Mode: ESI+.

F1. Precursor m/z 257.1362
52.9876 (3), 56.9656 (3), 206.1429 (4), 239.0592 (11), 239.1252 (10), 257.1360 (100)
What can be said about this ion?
Best ion formula, uncertain: C9H17N6O3+. This scan alone may not settle the call. Eluted at 71 s.

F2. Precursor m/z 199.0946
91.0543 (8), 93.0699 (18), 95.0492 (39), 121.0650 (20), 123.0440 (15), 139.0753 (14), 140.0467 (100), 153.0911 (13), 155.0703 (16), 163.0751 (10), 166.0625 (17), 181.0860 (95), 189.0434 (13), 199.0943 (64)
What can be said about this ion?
Best ion formula, uncertain: C8H16NaO4+. This ion alone may not settle the call. Eluted at 75 s.

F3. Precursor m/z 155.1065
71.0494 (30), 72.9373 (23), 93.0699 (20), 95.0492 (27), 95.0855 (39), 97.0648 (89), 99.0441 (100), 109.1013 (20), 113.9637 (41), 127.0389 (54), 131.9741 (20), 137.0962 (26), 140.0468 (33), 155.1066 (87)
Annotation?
C9H15O2+; most likely C9H14O2 as [M+H]+. No structure assigned. Eluted at 77 s.
Assigned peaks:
- 71.0494: C4H7O+
- 93.0699: C7H9+
- 95.0492: C6H7O+
- 95.0855: C7H11+
- 97.0648: C6H9O+
- 99.0441: C5H7O2+
- 109.1013: C8H13+
- 137.0962: C9H13O+
- 155.1066: C9H15O2+ precursor

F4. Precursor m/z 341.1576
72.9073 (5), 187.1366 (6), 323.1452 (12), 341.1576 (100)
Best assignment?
Best ion formula, uncertain: C15H26NaO7+. This scan alone may not settle the call. Eluted at 78 s.

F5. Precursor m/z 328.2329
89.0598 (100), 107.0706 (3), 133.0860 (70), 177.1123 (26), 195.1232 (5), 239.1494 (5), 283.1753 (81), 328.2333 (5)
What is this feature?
[M+NH4]+ of C14H30O7; best candidate, uncertain: CCOCCOCCOCCOCCOCCOCCO. Class: Organooxygen compounds. Eluted at 87 s.
Possible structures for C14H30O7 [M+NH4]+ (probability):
- CCOCCOCCOCCOCCOCCOCCO: 0.63
- other: 0.37
Assigned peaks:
- 89.0598: C4H9O2+
- 133.0860: C6H13O3+
- 177.1123: C8H17O4+
- 195.1232: C8H19O5+
- 239.1494: C10H23O6+
- 283.1753: C12H27O7+
- 328.2333: C14H34NO7+ precursor

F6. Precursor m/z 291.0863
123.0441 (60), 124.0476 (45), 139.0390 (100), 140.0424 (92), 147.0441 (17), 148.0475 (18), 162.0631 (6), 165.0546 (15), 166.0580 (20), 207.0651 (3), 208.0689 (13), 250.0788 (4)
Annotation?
Likely epicatechin, Oc1cc(O)c2c(c1)OC(c1ccc(O)c(O)c1)C(O)C2 (C15H14O6, [M+H]+). Class: Flavonoids. Eluted at 93 s.
Possible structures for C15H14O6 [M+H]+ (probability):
- epicatechin, Oc1cc(O)c2c(c1)OC(c1ccc(O)c(O)c1)C(O)C2: 0.72
- Oc1cc(O)c(CC2OC2c2ccc(O)c(O)c2)c(O)c1: 0.08
- other: 0.20
Assigned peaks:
- 123.0441: C7H7O2+
- 139.0390: C7H7O3+
- 147.0441: C9H7O2+
- 165.0546: C9H9O3+

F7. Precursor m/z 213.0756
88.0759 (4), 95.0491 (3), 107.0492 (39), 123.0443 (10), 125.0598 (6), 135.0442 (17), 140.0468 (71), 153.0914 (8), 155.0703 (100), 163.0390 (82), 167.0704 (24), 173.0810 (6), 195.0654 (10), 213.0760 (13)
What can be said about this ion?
Likely Danielone, COc1cc(C(=O)CO)cc(OC)c1O (C10H12O5, [M+H]+). Class: Organooxygen compounds. Eluted at 93 s.
Possible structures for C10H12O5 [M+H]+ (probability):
- Danielone, COc1cc(C(=O)CO)cc(OC)c1O: 0.75
- other: 0.25
Assigned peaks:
- 107.0492: C7H7O+
- 123.0443: C7H7O2+
- 125.0598: C7H9O2+
- 135.0442: C8H7O2+ methylenedioxybenzyl or methoxybenzoyl
- 140.0468: C7H8O3+•
- 155.0703: C8H11O3+
- 163.0390: C9H7O3+
- 167.0704: C9H11O3+
- 195.0654: C10H11O4+
- 213.0760: C10H13O5+ precursor

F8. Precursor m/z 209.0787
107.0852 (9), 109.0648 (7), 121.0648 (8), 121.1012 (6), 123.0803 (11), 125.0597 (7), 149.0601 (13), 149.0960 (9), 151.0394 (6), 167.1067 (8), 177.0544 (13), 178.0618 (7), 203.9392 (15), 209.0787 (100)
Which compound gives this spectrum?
Reads as inorganic or metal-containing ion. This scan alone may not settle the call. Eluted at 105 s.

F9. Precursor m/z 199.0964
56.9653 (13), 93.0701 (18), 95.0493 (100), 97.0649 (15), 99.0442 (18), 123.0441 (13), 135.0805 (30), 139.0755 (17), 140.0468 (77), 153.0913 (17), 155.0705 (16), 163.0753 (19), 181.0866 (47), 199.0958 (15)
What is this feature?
C10H15O4+; most likely C10H14O4 as [M+H]+. No structure assigned. This scan alone may not settle the call. Eluted at 107 s.
Assigned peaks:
- 93.0701: C7H9+
- 95.0493: C6H7O+
- 97.0649: C6H9O+
- 99.0442: C5H7O2+
- 123.0441: C7H7O2+
- 135.0805: C9H11O+
- 139.0755: C8H11O2+
- 140.0468: C7H8O3+•
- 153.0913: C9H13O2+
- 155.0705: C8H11O3+
- 163.0753: C10H11O2+
- 181.0866: C10H13O3+
- 199.0958: C10H15O4+ precursor

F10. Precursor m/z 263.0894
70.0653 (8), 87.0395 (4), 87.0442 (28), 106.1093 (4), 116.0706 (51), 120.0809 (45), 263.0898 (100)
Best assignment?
Low-mass fragments fit 120.0809 C8H10N+, 116.0706 C5H10NO2+, 87.0442 C4H7O2+, 70.0653 C4H8N+. Possible markers: 120.0809 (phenylalanine immonium), 70.0653 (proline immonium). No confident formula. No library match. Eluted at 107 s.

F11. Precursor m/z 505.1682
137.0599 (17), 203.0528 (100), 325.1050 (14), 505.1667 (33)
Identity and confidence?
Tentatively Hovetrichoside A, COc1cc(C(CO)C(OC2OC(CO)C(O)C(O)C2O)c2ccc(O)c(OC)c2)ccc1O or a related isomer (C23H30O11, [M+Na]+). Class: Stilbenes. Eluted at 109 s.
Possible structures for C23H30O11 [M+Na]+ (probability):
- Hovetrichoside A, COc1cc(C(CO)C(OC2OC(CO)C(O)C(O)C2O)c2ccc(O)c(OC)c2)ccc1O: 0.61
- other: 0.39
Assigned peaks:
- 137.0599: C8H9O2+
- 203.0528: C6H12NaO6+
- 325.1050: C17H18NaO5+
- 505.1667: C23H30NaO11+ precursor

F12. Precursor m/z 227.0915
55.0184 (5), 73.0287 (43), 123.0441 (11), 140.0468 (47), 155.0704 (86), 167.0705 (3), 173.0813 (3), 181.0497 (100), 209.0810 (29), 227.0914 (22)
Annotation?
Likely COc1cc(C(=O)CCO)cc(OC)c1O (C11H14O5, [M+H]+). Class: Organooxygen compounds. Eluted at 132 s.
Possible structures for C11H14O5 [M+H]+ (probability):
- COc1cc(C(=O)CCO)cc(OC)c1O: 0.73
- other: 0.27
Assigned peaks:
- 55.0184: C3H3O+
- 73.0287: C3H5O2+
- 123.0441: C7H7O2+
- 140.0468: C7H8O3+•
- 155.0704: C8H11O3+
- 181.0497: C9H9O4+
- 209.0810: C11H13O4+
- 227.0914: C11H15O5+ precursor

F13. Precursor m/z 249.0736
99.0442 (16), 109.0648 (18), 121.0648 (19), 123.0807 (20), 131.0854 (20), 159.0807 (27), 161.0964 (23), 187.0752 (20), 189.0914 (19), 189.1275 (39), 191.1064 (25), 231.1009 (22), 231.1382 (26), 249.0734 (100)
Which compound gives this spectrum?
Ion formula C11H14NaO5+; adduct and structure open. This ion alone may not settle the call. Eluted at 132 s.

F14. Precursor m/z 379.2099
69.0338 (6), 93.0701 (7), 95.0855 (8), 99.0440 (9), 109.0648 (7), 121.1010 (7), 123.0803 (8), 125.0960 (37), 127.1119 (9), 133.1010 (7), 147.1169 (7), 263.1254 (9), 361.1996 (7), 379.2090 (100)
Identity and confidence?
Best ion formula, uncertain: C19H32NaO6+. This scan alone may not settle the call. Eluted at 214 s.
Assigned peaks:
- 69.0338: C4H5O+
- 93.0701: C7H9+
- 95.0855: C7H11+
- 99.0440: C5H7O2+
- 109.0648: C7H9O+
- 121.1010: C9H13+
- 123.0803: C8H11O+
- 125.0960: C8H13O+
- 127.1119: C8H15O+
- 133.1010: C10H13+
- 147.1169: C11H15+
- 263.1254: C13H20NaO4+
- 361.1996: C19H30NaO5+
- 379.2090: C19H32NaO6+ precursor

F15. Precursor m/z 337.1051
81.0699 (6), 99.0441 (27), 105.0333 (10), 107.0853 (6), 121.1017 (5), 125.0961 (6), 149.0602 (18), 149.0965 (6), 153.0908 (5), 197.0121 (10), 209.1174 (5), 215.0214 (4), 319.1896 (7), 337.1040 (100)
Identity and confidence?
Best ion formula, uncertain: C15H22KO6+. Eluted at 222 s.
Assigned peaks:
- 81.0699: C6H9+
- 99.0441: C5H7O2+
- 105.0333: C7H5O+
- 107.0853: C8H11+
- 121.1017: C9H13+
- 125.0961: C8H13O+
- 149.0602: C9H9O2+
- 149.0965: C10H13O+
- 153.0908: C9H13O2+
- 209.1174: C12H17O3+
- 337.1040: C15H22KO6+ precursor

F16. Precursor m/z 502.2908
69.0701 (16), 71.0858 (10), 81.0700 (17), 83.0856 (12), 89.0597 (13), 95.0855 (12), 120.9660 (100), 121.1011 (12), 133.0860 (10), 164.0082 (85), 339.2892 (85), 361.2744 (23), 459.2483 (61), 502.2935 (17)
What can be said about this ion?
Ion formula C23H46NNaO7P+; adduct and structure open. Class: Glycerophospholipids. Eluted at 319 s.
Assigned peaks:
- 69.0701: C5H9+
- 71.0858: C5H11+
- 81.0700: C6H9+
- 83.0856: C6H11+
- 89.0597: C4H9O2+
- 95.0855: C7H11+
- 121.1011: C9H13+
- 133.0860: C6H13O3+
- 164.0082: C2H8NNaO4P+
- 339.2892: C21H39O3+
- 459.2483: C21H41NaO7P+
- 502.2935: C23H46NNaO7P+ precursor

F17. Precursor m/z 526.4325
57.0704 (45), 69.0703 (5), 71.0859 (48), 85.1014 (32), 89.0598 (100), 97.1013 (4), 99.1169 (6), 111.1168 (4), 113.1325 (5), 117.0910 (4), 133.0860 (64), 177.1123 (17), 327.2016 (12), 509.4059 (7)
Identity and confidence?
Tentatively CCCCCCCCCCCCCOCCOCCOCCOCCOCCOCCOCCO or a related isomer (C27H56O8, [M+NH4]+). Class: Organooxygen compounds. Eluted at 345 s.
Possible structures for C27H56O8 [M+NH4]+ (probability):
- CCCCCCCCCCCCCOCCOCCOCCOCCOCCOCCOCCO: 0.69
- CC(C)CCCCCCCCCCOCCOCCOCCOCCOCCOCCOCCO: 0.04
- other: 0.27
Assigned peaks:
- 57.0704: C4H9+
- 69.0703: C5H9+
- 71.0859: C5H11+
- 85.1014: C6H13+
- 99.1169: C7H15+
- 113.1325: C8H17+
- 327.2016: C14H31O8+
- 509.4059: C27H57O8+

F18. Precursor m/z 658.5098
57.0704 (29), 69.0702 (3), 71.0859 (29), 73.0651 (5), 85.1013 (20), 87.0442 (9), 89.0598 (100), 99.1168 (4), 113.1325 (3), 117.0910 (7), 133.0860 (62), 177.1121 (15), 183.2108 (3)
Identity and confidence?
Tentatively C13-Alcohol-10-ethoxylate, CCCCCCCCCCCCCOCCOCCOCCOCCOCCOCCOCCOCCOCCOCCO or a related isomer (C33H68O11, [M+NH4]+). Class: Organooxygen compounds. Eluted at 358 s.
Possible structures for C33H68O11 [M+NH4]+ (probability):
- C13-Alcohol-10-ethoxylate, CCCCCCCCCCCCCOCCOCCOCCOCCOCCOCCOCCOCCOCCOCCO: 0.38
- CC(C)CCCCCCCCCCOCCOCCOCCOCCOCCOCCOCCOCCOCCOCCO: 0.04
- other: 0.58
Assigned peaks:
- 57.0704: C4H9+
- 71.0859: C5H11+
- 73.0651: C4H9O+
- 85.1013: C6H13+
- 87.0442: C4H7O2+
- 89.0598: C4H9O2+
- 117.0910: C6H13O2+
- 133.0860: C6H13O3+
- 177.1121: C8H17O4+

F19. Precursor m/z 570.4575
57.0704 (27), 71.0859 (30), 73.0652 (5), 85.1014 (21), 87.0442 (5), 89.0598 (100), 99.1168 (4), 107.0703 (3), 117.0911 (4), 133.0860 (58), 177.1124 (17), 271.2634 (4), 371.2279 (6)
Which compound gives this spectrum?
Tentatively CCCCCCCCCCCCCOCCOCCOCCOCCOCCOCCOCCOCCO or a related isomer (C29H60O9, [M+NH4]+). Class: Organooxygen compounds. Eluted at 363 s.
Possible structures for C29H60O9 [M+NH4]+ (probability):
- CCCCCCCCCCCCCOCCOCCOCCOCCOCCOCCOCCOCCO: 0.41
- CC(C)CCCCCCCCCCOCCOCCOCCOCCOCCOCCOCCOCCO: 0.10
- other: 0.49
Assigned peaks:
- 57.0704: C4H9+
- 71.0859: C5H11+
- 73.0652: C4H9O+
- 85.1014: C6H13+
- 87.0442: C4H7O2+
- 89.0598: C4H9O2+
- 117.0911: C6H13O2+
- 133.0860: C6H13O3+
- 177.1124: C8H17O4+
- 371.2279: C16H35O9+

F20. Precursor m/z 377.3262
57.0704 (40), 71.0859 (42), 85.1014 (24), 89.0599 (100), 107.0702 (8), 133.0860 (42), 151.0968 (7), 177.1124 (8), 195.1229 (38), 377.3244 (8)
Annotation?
Tentatively 2-[2-[2-(2-tridecoxyethoxy)ethoxy]ethoxy]ethanol, CCCCCCCCCCCCCOCCOCCOCCOCCO or a related isomer (C21H44O5, [M+H]+). Class: Organooxygen compounds. Eluted at 363 s.
Possible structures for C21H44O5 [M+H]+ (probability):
- 2-[2-[2-(2-tridecoxyethoxy)ethoxy]ethoxy]ethanol, CCCCCCCCCCCCCOCCOCCOCCOCCO: 0.58
- other: 0.42
Assigned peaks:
- 57.0704: C4H9+
- 71.0859: C5H11+
- 85.1014: C6H13+
- 107.0702: C4H11O3+
- 151.0968: C6H15O4+
- 195.1229: C8H19O5+
- 377.3244: C21H45O5+ precursor

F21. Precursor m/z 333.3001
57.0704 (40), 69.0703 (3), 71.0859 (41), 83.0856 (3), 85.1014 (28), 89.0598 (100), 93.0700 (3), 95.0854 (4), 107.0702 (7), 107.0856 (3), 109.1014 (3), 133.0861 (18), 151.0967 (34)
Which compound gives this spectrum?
Tentatively 2-[2-(2-tridecoxyethoxy)ethoxy]ethanol, CCCCCCCCCCCCCOCCOCCOCCO or a related isomer (C19H40O4, [M+H]+). Class: Organooxygen compounds. Eluted at 367 s.
Possible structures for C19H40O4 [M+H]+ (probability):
- 2-[2-(2-tridecoxyethoxy)ethoxy]ethanol, CCCCCCCCCCCCCOCCOCCOCCO: 0.64
- 2-[2-[2-(11-methyldodecoxy)ethoxy]ethoxy]ethanol, CC(C)CCCCCCCCCCOCCOCCOCCO: 0.04
- other: 0.32
Assigned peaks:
- 57.0704: C4H9+
- 71.0859: C5H11+
- 85.1014: C6H13+
- 107.0702: C4H11O3+
- 151.0967: C6H15O4+

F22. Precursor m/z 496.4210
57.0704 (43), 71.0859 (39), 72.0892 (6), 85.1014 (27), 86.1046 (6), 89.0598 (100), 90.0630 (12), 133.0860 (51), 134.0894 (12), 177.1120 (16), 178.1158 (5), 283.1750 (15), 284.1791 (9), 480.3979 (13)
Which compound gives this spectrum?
Tentatively 3,6,9,12,15,18-Hexaoxadotriacontan-1-ol, CCCCCCCCCCCCCCOCCOCCOCCOCCOCCOCCO or a related isomer (C26H54O7, [M+NH4]+). Class: Organooxygen compounds. Eluted at 367 s.
Possible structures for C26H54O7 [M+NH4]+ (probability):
- 3,6,9,12,15,18-Hexaoxadotriacontan-1-ol, CCCCCCCCCCCCCCOCCOCCOCCOCCOCCOCCO: 0.56
- other: 0.44
Assigned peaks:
- 57.0704: C4H9+
- 71.0859: C5H11+
- 85.1014: C6H13+
- 283.1750: C12H27O7+

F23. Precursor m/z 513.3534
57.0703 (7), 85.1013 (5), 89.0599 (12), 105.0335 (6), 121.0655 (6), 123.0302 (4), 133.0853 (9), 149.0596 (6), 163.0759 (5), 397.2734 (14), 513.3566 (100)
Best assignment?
Best ion formula, uncertain: C30H50NaO5+. This scan alone may not settle the call. Eluted at 367 s.
Assigned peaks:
- 57.0703: C4H9+
- 85.1013: C6H13+
- 105.0335: C7H5O+
- 121.0655: C8H9O+
- 149.0596: C9H9O2+
- 163.0759: C10H11O2+
- 513.3566: C30H50NaO5+ precursor

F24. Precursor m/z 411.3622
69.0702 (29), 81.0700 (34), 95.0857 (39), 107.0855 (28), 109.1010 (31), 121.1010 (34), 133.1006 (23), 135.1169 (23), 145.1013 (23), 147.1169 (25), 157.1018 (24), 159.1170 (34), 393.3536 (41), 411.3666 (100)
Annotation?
Low-mass fragments fit 159.1170 C12H15+, 157.1018 C12H13+, 147.1169 C11H15+, 145.1013 C11H13+, 135.1169 C10H15+, 121.1010 C9H13+, 109.1010 C8H13+, 107.0855 C8H11+, 95.0857 C7H11+, 81.0700 C6H9+, 69.0702 C5H9+. No confident formula. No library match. Eluted at 397 s.

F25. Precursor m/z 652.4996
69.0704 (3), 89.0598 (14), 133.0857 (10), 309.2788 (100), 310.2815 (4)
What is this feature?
Tentatively CCCCCCCCC=CCCCCCCCC(=O)OCCOCCOCCOCCOCCOCCOCCOCCO or a related isomer (C34H66O10, [M+NH4]+). Class: Fatty Acyls. Eluted at 404 s.
Possible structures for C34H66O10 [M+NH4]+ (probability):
- CCCCCCCCC=CCCCCCCCC(=O)OCCOCCOCCOCCOCCOCCOCCOCCO: 0.59
- other: 0.41
Assigned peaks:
- 309.2788: C20H37O2+

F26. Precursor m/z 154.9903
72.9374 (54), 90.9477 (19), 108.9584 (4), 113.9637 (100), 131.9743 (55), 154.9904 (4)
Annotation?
Reads as inorganic or metal-containing ion. Eluted at 632 s.

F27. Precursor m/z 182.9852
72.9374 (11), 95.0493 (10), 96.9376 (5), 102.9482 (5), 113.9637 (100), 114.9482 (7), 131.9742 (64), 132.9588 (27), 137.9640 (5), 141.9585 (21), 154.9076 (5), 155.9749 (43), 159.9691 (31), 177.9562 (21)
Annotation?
Reads as inorganic or metal-containing ion. Eluted at 632 s.

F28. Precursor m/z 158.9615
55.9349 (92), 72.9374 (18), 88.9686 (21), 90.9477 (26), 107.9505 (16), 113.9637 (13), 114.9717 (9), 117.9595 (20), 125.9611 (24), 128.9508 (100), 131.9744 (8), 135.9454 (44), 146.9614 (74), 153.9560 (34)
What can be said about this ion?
Reads as inorganic or metal-containing ion. Eluted at 634 s.

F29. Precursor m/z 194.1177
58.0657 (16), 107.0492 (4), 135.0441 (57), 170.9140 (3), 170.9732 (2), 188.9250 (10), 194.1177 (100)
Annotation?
[M]+ of C11H16NO2; best candidate, uncertain: (4-carboxyphenyl)methyl-trimethylazanium, C[N+](C)(C)Cc1ccc(C(=O)O)cc1. Class: Benzene and substituted derivatives. Eluted at 636 s.
Possible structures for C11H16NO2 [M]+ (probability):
- (4-carboxyphenyl)methyl-trimethylazanium, C[N+](C)(C)Cc1ccc(C(=O)O)cc1: 0.67
- (3-carboxyphenyl)methyl-trimethylazanium, C[N+](C)(C)Cc1cccc(C(=O)O)c1: 0.03
- other: 0.30
Assigned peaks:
- 58.0657: C3H8N+
- 107.0492: C7H7O+
- 135.0441: C8H7O2+
- 194.1177: C11H16NO2+ precursor

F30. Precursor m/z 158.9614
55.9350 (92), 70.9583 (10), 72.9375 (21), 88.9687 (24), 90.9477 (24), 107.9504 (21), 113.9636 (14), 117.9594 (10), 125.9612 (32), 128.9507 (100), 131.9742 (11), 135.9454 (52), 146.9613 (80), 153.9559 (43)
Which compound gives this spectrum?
Reads as inorganic or metal-containing ion. Eluted at 649 s.

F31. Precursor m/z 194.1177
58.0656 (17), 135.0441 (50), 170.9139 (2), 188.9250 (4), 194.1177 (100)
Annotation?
[M]+ of C11H16NO2; best candidate, uncertain: (4-carboxyphenyl)methyl-trimethylazanium, C[N+](C)(C)Cc1ccc(C(=O)O)cc1. Eluted at 651 s.
Possible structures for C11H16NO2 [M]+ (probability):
- (4-carboxyphenyl)methyl-trimethylazanium, C[N+](C)(C)Cc1ccc(C(=O)O)cc1: 0.66
- (3-carboxyphenyl)methyl-trimethylazanium, C[N+](C)(C)Cc1cccc(C(=O)O)c1: 0.03
- other: 0.31
Assigned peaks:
- 58.0656: C3H8N+
- 135.0441: C8H7O2+
- 194.1177: C11H16NO2+ precursor

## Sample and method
Sample origin: Homo sapiens
Instrument: Q Exactive
Extract: ethanol-water (1:1)
Time: day 12
Method: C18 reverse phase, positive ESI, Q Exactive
Material: skin swab
Treatment: bacteriophage therapy with antibiotics
Clinical group: Staphylococcus aureus device infection
Title: Bacteriophage
Tags: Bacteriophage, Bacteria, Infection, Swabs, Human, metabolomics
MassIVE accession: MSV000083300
